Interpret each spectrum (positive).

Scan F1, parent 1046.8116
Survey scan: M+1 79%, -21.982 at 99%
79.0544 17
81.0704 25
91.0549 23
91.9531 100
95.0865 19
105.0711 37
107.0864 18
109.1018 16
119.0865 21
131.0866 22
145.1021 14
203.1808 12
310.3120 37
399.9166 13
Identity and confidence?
Fragments with one fitting formula: 145.1021 C11H13+, 131.0866 C10H11+, 119.0865 C9H11+, 109.1018 C8H13+, 107.0864 C8H11+, 105.0711 C8H9+, 95.0865 C7H11+, 91.0549 C7H7+, 81.0704 C6H9+, 79.0544 C6H7+. Possible markers: 91.0549 (benzyl or tropylium). No formula scored well. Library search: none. tR 1183 s. Energy setting: 27.5.

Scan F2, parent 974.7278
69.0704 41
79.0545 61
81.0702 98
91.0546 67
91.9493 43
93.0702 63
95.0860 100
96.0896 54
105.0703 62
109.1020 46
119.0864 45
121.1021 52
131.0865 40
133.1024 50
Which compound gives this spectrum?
Ion formula probably C63H98NaO6+. The spectrum may be mixed. tR 1185 s. Energy setting: 27.5.

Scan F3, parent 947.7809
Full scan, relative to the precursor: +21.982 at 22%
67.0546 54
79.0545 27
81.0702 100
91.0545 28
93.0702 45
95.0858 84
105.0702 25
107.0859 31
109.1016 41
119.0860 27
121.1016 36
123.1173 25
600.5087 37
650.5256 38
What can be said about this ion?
Ion formula probably C60H103N2O6+. This ion alone may not settle the call. Confidence 0.74. tR 1182 s. Energy setting: 27.5.
Annotated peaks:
67.0546 = C5H7+
79.0545 = C6H7+
81.0702 = C6H9+
91.0545 = C7H7+
93.0702 = C7H9+
95.0858 = C7H11+
105.0702 = C8H9+
107.0859 = C8H11+
109.1016 = C8H13+
119.0860 = C9H11+
121.1016 = C9H13+
123.1173 = C9H15+

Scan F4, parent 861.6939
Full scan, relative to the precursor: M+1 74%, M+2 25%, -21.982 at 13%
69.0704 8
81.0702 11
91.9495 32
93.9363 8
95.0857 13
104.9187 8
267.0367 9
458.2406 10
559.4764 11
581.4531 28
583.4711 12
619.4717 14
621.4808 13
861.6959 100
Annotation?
Ion formula C54H94NaO6+; adduct and structure open. A better scan would help confirm this. Confidence 0.95. tR 1179 s. Energy setting: 27.5.
Annotated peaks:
69.0704 = C5H9+
81.0702 = C6H9+
95.0857 = C7H11+
559.4764 = C36H63O4+
581.4531 = C36H62NaO4+
619.4717 = C39H64NaO4+
861.6959 = precursor

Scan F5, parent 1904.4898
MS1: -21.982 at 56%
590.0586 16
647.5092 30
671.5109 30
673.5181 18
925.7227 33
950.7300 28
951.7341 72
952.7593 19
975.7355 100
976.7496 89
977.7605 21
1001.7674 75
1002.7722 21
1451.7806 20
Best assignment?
Ion formula probably C124H200NaO12+. This ion alone may not settle the call. Much of the strong signal is not assigned to this ion. tR 1188 s. Energy setting: 27.5.

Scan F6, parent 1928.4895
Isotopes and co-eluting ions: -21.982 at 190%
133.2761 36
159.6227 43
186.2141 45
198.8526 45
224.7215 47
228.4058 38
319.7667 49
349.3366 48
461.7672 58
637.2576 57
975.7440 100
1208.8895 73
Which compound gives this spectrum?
Ion formula C126H200NaO12+; adduct and structure open. This ion alone may not settle the call. Much of the strong signal is not assigned to this ion. tR 1179 s. Energy setting: 27.5.

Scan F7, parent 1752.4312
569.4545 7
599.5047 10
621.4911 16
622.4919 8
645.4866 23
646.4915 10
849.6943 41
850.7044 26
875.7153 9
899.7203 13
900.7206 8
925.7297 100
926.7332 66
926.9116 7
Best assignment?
Ion formula probably C112H192NaO12+. This ion alone may not settle the call. Much of the strong signal is not assigned to this ion. tR 1184 s. Energy setting: 27.5.

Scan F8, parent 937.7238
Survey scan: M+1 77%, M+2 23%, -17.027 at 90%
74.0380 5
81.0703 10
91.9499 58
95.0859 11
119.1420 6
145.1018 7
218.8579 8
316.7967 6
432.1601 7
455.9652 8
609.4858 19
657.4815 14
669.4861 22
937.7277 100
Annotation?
Ion formula probably C60H98NaO6+. This ion alone may not settle the call. tR 1179 s. Energy setting: 27.5.

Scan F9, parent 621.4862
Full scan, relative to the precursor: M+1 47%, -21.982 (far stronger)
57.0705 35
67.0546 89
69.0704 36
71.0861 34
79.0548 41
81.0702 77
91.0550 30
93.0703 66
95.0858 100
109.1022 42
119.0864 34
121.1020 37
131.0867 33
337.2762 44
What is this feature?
Ion formula probably C41H65O4+. tR 1185 s. Energy setting: 27.5.
Annotated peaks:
57.0705 = C4H9+
67.0546 = C5H7+
69.0704 = C5H9+
71.0861 = C5H11+
79.0548 = C6H7+
81.0702 = C6H9+
91.0550 = C7H7+
93.0703 = C7H9+
95.0858 = C7H11+
109.1022 = C8H13+
119.0864 = C9H11+
121.1020 = C9H13+
131.0867 = C10H11+
337.2762 = C21H37O3+

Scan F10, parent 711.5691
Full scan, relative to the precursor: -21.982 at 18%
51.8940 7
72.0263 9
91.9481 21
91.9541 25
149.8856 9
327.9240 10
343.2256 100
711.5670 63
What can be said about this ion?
Probably CE 20:4;O, C47H76O3, as [M+Na]+. Confidence 0.78. tR 1183 s. Energy setting: 27.5.

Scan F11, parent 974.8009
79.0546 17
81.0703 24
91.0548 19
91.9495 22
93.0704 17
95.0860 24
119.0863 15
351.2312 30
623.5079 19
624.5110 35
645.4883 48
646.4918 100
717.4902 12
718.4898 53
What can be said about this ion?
Fragments with one fitting formula: 119.0863 C9H11+, 95.0860 C7H11+, 93.0704 C7H9+, 91.0548 C7H7+, 81.0703 C6H9+, 79.0546 C6H7+. Possible markers: 91.0548 (benzyl or tropylium). No formula scored well. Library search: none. The spectrum may be mixed. tR 1174 s. Energy setting: 27.5.

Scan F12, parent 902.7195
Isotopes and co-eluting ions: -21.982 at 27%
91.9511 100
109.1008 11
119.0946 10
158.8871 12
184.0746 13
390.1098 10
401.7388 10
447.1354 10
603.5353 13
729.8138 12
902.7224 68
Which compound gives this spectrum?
Ion formula C56H97NNaO6+; adduct and structure open. This ion alone may not settle the call. tR 1179 s. Energy setting: 27.5.

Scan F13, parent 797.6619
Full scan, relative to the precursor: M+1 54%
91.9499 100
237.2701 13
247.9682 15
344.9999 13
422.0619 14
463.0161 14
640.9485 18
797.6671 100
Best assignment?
Ion formula C49H90NaO6+; adduct and structure open. A better scan would help confirm this. Much of the strong signal is not assigned to this ion. tR 1185 s. Energy setting: 27.5.

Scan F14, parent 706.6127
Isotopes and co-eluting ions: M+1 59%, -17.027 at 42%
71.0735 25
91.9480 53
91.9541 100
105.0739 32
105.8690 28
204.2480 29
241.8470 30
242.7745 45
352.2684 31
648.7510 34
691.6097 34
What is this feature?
Ion formula probably C47H80NO3+. This ion alone may not settle the call. Much of the strong signal is not assigned to this ion. tR 1179 s. Energy setting: 27.5.

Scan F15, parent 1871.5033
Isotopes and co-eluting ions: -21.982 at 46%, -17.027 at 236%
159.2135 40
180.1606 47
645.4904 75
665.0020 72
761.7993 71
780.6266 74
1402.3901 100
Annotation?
Ion formula C122H200NO12+; adduct and structure open. This ion alone may not settle the call. Much of the strong signal is not assigned to this ion. tR 1177 s. Energy setting: 27.5.

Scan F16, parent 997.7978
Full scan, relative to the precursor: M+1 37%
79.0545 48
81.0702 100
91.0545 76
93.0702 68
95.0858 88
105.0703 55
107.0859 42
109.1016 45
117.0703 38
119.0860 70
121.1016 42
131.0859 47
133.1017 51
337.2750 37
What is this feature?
Ion formula probably C65H106NO6+. tR 1179 s. Energy setting: 27.5.

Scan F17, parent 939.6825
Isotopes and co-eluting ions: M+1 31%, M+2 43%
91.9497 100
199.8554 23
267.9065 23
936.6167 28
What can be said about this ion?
Ion formula C59H96KO6+; adduct and structure open. This ion alone may not settle the call. Much of the strong signal is not assigned to this ion. tR 1174 s. Energy setting: 27.5.

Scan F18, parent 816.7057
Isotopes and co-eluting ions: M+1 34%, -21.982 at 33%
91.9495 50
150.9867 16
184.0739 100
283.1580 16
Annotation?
Probably SM 42:1;O2, C47H95N2O6P, as [M+H]+. The selected precursor is its M+1 isotope peak. Confidence 0.81. tR 1175 s. Energy setting: 27.5.

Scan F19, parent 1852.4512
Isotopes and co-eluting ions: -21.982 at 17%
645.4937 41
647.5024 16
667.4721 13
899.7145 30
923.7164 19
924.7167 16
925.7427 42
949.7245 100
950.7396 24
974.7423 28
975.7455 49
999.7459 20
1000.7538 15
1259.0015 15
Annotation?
Ion formula probably C120H196NaO12+. This ion alone may not settle the call. Much of the strong signal is not assigned to this ion. tR 1176 s. Energy setting: 27.5.

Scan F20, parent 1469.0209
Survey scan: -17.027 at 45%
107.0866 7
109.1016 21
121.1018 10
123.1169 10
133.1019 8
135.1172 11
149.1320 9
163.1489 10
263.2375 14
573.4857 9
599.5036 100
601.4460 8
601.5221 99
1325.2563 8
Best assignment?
Ion formula C81H148NO17P2+; adduct and structure open. Much of the strong signal is not assigned to this ion. tR 1185 s. Energy setting: 27.5.

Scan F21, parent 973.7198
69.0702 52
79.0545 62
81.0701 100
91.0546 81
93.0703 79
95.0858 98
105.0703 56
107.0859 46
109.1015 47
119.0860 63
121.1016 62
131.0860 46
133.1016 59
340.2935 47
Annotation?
Ion formula probably C63H98NaO6+. The spectrum may be mixed. tR 1186 s. Energy setting: 27.5.
Annotated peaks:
69.0702 = C5H9+
79.0545 = C6H7+
81.0701 = C6H9+
91.0546 = C7H7+
93.0703 = C7H9+
95.0858 = C7H11+
105.0703 = C8H9+
107.0859 = C8H11+
109.1015 = C8H13+
119.0860 = C9H11+
121.1016 = C9H13+
131.0860 = C10H11+
133.1016 = C10H13+

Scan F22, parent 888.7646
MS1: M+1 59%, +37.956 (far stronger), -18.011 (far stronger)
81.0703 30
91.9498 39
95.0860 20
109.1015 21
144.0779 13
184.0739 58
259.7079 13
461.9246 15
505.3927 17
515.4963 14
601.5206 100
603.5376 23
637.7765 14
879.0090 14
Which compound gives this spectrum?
Fragments with one fitting formula: 109.1015 C8H13+, 95.0860 C7H11+, 81.0703 C6H9+. No formula scored well. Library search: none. tR 1185 s. Energy setting: 27.5.

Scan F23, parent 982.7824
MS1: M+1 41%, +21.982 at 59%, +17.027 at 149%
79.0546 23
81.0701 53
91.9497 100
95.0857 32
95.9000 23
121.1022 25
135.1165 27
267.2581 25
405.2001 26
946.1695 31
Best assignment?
Ion formula C64H104NO6+; adduct and structure open. A better scan would help confirm this. Confidence 0.98. tR 1177 s. Energy setting: 27.5.
Annotated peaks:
79.0546 = C6H7+
81.0701 = C6H9+
95.0857 = C7H11+
121.1022 = C9H13+
135.1165 = C10H15+

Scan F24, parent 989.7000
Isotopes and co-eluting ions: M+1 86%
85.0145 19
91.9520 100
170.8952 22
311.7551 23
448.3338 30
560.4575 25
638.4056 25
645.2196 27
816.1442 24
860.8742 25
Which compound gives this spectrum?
Ion formula probably C63H98KO6+. This ion alone may not settle the call. Much of the strong signal is not assigned to this ion. tR 1174 s. Energy setting: 27.5.

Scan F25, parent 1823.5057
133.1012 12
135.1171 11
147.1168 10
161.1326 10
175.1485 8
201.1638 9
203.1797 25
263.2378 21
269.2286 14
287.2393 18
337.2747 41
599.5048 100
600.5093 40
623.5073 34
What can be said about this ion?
Ion formula probably C118H200NO12+. This ion alone may not settle the call. Much of the strong signal is not assigned to this ion. tR 1182 s. Energy setting: 27.5.

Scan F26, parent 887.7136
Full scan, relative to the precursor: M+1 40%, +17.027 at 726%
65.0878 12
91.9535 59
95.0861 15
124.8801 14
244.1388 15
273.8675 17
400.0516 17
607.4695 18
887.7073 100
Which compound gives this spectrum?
Ion formula probably C56H96NaO6+. This ion alone may not settle the call. tR 1185 s. Energy setting: 27.5.

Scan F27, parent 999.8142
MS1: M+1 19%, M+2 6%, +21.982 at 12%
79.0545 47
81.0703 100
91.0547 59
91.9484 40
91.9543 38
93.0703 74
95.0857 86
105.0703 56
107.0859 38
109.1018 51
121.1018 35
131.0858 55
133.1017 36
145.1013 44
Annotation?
Ion formula probably C64H107N2O6+. This ion alone may not settle the call. Confidence 0.53. tR 1187 s. Energy setting: 27.5.
Annotated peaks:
79.0545 = C6H7+
81.0703 = C6H9+
91.0547 = C7H7+
93.0703 = C7H9+
95.0857 = C7H11+
105.0703 = C8H9+
107.0859 = C8H11+
109.1018 = C8H13+
121.1018 = C9H13+
131.0858 = C10H11+
133.1017 = C10H13+
145.1013 = C11H13+

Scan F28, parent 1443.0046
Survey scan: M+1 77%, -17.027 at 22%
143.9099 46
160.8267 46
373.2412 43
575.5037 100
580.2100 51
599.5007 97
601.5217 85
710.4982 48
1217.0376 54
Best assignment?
Ion formula probably C79H146NO17P2+. Much of the strong signal is not assigned to this ion. tR 1185 s. Energy setting: 27.5.

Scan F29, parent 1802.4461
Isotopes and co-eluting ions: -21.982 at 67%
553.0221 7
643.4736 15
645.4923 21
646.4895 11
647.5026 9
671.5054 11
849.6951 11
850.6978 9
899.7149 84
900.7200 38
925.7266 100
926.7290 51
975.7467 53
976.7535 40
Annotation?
Ion formula probably C118H193O12+. This ion alone may not settle the call. Much of the strong signal is not assigned to this ion. tR 1184 s. Energy setting: 27.5.

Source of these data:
Organism: Mus musculus
Instrument: Thermo Q Exactive Orbitrap
Medium: control diet
Treatment: dimethyl fumarate
Material: blood plasma
This injection: sample source: Plasma; diet: ctrl; chromatography: Reversed phase; Thermo Acclaim C30 (150 x 2.1mm,3um)
Project: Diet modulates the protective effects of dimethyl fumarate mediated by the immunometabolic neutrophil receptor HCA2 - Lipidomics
